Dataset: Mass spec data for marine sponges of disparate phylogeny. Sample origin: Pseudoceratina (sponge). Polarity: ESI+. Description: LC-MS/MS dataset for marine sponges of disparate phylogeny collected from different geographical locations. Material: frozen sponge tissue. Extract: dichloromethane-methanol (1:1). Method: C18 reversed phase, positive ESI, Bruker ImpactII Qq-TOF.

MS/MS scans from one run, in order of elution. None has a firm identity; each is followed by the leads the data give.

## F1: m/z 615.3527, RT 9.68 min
71.0860; I=2
81.0339; I=2
95.0864; I=4
97.1018; I=3
98.9847; I=64 [H4O4P+]
109.0290; I=11 [C6H5O2+]
109.1019; I=4
123.1171; I=2
127.0390; I=6 [C6H7O3+]
145.0495; I=3
155.0099; I=4
163.0602; I=4 [C6H11O5+]
173.0209; I=29 [C3H10O6P+]
261.0367; I=23 [C6H14O9P+]
305.1729; I=3
335.0738; I=65
336.0770; I=8
354.3368; I=100
355.3215; I=84 [C22H43O3+]
356.3251; I=19
357.3261; I=3
443.3377; I=8 [C25H47O6+]
597.3395; I=8 [C28H54O11P+ (loss of H2O)]
615.3502; I=24 [C28H56O12P+ precursor]
Identity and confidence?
Ion formula C28H56O12P+; adduct and structure open. Likely class: Glycerophospholipids. (p = 0.97)

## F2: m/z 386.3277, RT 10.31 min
85.0291; I=63 [C4H5O2+]
327.2525; I=4 [C19H35O4+ (loss of C3H9N)]
386.3268; I=100 [C22H44NO4+ precursor]
What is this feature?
Ion formula C22H44NO4+; adduct and structure open. Likely class: Fatty Acyls. (p = 0.99)

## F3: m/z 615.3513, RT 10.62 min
81.0341; I=8 [C5H5O+]
95.0861; I=6 [C7H11+]
97.1013; I=3
98.9844; I=100 [H4O4P+]
99.0458; I=3
109.0285; I=20 [C6H5O2+]
109.1018; I=4
127.0385; I=5 [C6H7O3+]
155.0101; I=8 [C3H8O5P+]
163.0602; I=6 [C6H11O5+]
173.0210; I=32 [C3H10O6P+]
261.0366; I=16 [C6H14O9P+]
335.0733; I=19
355.3210; I=23 [C22H43O3+]
356.3230; I=6
425.3262; I=12 [C25H45O5+]
443.3360; I=4 [C25H47O6+]
597.3395; I=58 [C28H54O11P+ (loss of H2O)]
598.3426; I=17
599.3463; I=4
615.3502; I=10 [C28H56O12P+ precursor]
Identity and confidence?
C28H56O12P+; most likely C28H55O12P as [M+H]+. No structure assigned. Likely class: Glycerophospholipids. (p = 0.96)

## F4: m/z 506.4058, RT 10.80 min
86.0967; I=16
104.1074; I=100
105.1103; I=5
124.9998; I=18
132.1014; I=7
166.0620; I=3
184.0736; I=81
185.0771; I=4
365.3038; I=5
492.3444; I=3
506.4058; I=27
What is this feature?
By mass alone: 104.1074 C5H14NO+, 86.0967 C5H12N+. Possible markers: 104.1074 (choline).

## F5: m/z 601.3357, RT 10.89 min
95.0855; I=5 [C7H11+]
98.9850; I=9 [H4O4P+]
155.0106; I=11 [C3H8O5P+]
341.3051; I=100 [C21H41O3+]
342.3086; I=22
565.3148; I=5 [C27H50O10P+ (loss of 2 H2O)]
583.3242; I=15 [C27H52O11P+ (loss of H2O)]
What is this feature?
Probably LPI 18:0, C27H53O12P, as [M+H]+. (p = 0.84)

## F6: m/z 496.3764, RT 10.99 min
81.0708; I=2
85.1019; I=2
86.0970; I=24 [C5H12N+]
95.0862; I=3
98.9845; I=2
104.1074; I=100 [C5H14NO+]
105.1106; I=6
125.0002; I=24 [C2H6O4P+]
166.0631; I=6 [C5H13NO3P+]
168.0784; I=5 [C5H15NO3P+]
184.0734; I=48 [C5H15NO4P+]
185.0775; I=3
239.2373; I=6 [C16H31O+]
240.2407; I=2
313.2747; I=12 [C19H37O3+]
314.2777; I=4
327.2896; I=3
331.2844; I=7
332.2874; I=2
496.3768; I=99 [C25H55NO6P+ precursor]
Identity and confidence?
Probably LPC O-17:0, C25H54NO6P, as [M+H]+. (p = 0.77)

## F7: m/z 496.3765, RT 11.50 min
86.0967; I=16 [C5H12N+]
98.9850; I=4 [H4O4P+]
104.1070; I=80 [C5H14NO+]
105.1099; I=4
124.9995; I=20 [C2H6O4P+]
166.0626; I=6 [C5H13NO3P+]
184.0730; I=42 [C5H15NO4P+]
239.2365; I=5 [C16H31O+]
313.2724; I=6 [C19H37O3+]
331.2850; I=4
493.3452; I=6
494.3491; I=4
496.3761; I=100 [C25H55NO6P+ precursor]
What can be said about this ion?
Probably LPC O-17:0, C25H54NO6P, as [M+H]+. (p = 0.78)

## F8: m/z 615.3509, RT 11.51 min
85.1009; I=3
95.0862; I=5 [C7H11+]
98.9842; I=31 [H4O4P+]
109.0281; I=5 [C6H5O2+]
109.1012; I=3
123.1159; I=2
127.0382; I=3
155.0104; I=11 [C3H8O5P+]
173.0206; I=10 [C3H10O6P+]
261.0374; I=3
317.0644; I=2
335.0734; I=4
355.3204; I=100 [C22H43O3+]
356.3241; I=21
357.3254; I=3
435.2850; I=3
579.3297; I=5 [C28H52O10P+ (loss of 2 H2O)]
597.3398; I=15 [C28H54O11P+ (loss of H2O)]
598.3436; I=5
615.3488; I=11 [C28H56O12P+ precursor]
What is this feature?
C28H56O12P+; most likely C28H55O12P as [M+H]+. No structure assigned. Likely class: Glycerophospholipids. (p = 0.95)

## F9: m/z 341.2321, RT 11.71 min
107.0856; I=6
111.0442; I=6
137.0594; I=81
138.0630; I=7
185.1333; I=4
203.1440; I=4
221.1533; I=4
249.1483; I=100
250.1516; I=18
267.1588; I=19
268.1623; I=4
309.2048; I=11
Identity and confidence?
Precursor loses CH4O to 309.2048. By mass alone: 107.0856 C8H11+.

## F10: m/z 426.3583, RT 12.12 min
85.0287; I=40 [C4H5O2+]
144.1014; I=3 [C7H14NO2+]
426.3581; I=100 [C25H48NO4+ precursor]
Best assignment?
Ion formula C25H48NO4+; adduct and structure open. Likely class: Fatty Acyls. (p = 1.00)

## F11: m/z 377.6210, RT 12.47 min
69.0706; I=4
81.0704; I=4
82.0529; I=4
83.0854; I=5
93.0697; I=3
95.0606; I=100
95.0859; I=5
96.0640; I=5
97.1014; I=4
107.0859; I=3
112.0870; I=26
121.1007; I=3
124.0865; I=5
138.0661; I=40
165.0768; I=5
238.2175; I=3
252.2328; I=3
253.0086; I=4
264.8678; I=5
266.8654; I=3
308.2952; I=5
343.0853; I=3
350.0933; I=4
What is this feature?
By mass alone: 95.0859 C7H11+, 95.0606 C5H7N2+.

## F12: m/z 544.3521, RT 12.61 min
86.0967; I=14 [C5H12N+]
98.9842; I=3
104.1071; I=100 [C5H14NO+]
105.1098; I=5
124.9997; I=28
166.0628; I=8
184.0732; I=44
369.3366; I=8
370.3393; I=4
544.3523; I=93 [C27H56KNO5P+ precursor]
Best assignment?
Ion formula probably C27H56KNO5P+. This ion alone may not settle the call. (p = 0.79)

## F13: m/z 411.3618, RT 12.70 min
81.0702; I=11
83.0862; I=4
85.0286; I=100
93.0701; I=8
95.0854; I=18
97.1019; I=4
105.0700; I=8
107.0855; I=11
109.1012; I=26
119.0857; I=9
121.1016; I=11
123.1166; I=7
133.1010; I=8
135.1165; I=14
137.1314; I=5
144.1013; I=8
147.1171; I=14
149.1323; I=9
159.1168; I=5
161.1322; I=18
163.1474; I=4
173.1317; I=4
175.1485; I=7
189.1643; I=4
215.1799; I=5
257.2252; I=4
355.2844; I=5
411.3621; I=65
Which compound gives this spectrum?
Candidate ion formulas, none certain: C24H47N2O3+, score 0.10. By mass alone: 147.1171 C11H15+, 121.1016 C9H13+, 119.0857 C9H11+, 109.1012 C8H13+, 105.0700 C8H9+, 93.0701 C7H9+, 85.0286 C4H5O2+, 81.0702 C6H9+.

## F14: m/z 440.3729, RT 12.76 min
85.0286; I=48 [C4H5O2+]
144.1028; I=5 [C7H14NO2+]
440.3735; I=100 [C26H50NO4+ precursor]
What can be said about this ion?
Ion formula probably C26H50NO4+. Likely class: Fatty Acyls. (p = 0.82)

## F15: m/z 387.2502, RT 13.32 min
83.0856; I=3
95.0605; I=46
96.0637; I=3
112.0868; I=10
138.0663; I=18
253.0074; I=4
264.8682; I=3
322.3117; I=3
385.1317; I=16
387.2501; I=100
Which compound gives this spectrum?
Ion formula probably C22H36NaO4+. This ion alone may not settle the call.

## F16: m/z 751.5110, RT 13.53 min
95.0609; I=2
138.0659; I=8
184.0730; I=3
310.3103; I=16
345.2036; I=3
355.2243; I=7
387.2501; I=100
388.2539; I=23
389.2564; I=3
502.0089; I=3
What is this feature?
Ion formula probably C44H72NaO8+. (p = 0.73)

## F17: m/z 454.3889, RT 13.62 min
85.0285; I=48 [C4H5O2+]
144.1010; I=4 [C7H14NO2+]
454.3884; I=100 [C27H52NO4+ precursor]
Best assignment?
Ion formula C27H52NO4+; adduct and structure open. Likely class: Fatty Acyls. (p = 0.98)

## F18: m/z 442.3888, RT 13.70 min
85.0285; I=55 [C4H5O2+]
144.1015; I=4 [C7H14NO2+]
442.3885; I=100 [C26H52NO4+ precursor]
What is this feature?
Ion formula C26H52NO4+; adduct and structure open. Likely class: Fatty Acyls. (p = 1.00)

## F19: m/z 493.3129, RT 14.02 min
209.1149; I=4
251.1247; I=48 [C12H20NaO4+]
252.1286; I=5
269.1359; I=4 [C12H22NaO5+]
319.1511; I=4
333.2029; I=7 [C18H30NaO4+]
361.1979; I=63 [C19H30NaO5+]
362.2006; I=13
419.2393; I=5 [C22H36NaO6+ (loss of C4H10O)]
459.3074; I=5
461.2867; I=100 [C25H42NaO6+ (loss of CH4O)]
462.2901; I=25
463.2931; I=5
493.3127; I=54 [C26H46NaO7+ precursor]
Which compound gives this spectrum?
Ion formula probably C26H46NaO7+. (p = 0.60).
Possible structures for C26H46O7 [M+Na]+ (probability): Gephyronic acid (hemiketal-beta), COC1C(C)C(CC(=O)O)OC(O)(C(C)CC(C)C(O)C2(C)OC2C(C)C=C(C)C)C1(C)C: 6%; Gephyronic acid, COC(C(C)C(O)CC(=O)O)C(C)(C)C(=O)C(C)CC(C)C(O)C1(C)OC1C(C)C=C(C)C: 5%; CCC(OC)C(C)C1CC1C(O)C(C)C=CC=C(C)C1OC(OC)C(OC)C(OC)C1OC: 4%; CCC1OC(=O)C(C)C(=O)C(C)C(C(C)(C)C)C(C)(OC)CC(C)C(=O)C(C)C(O)C1(C)O: 3%; none of these: 82%
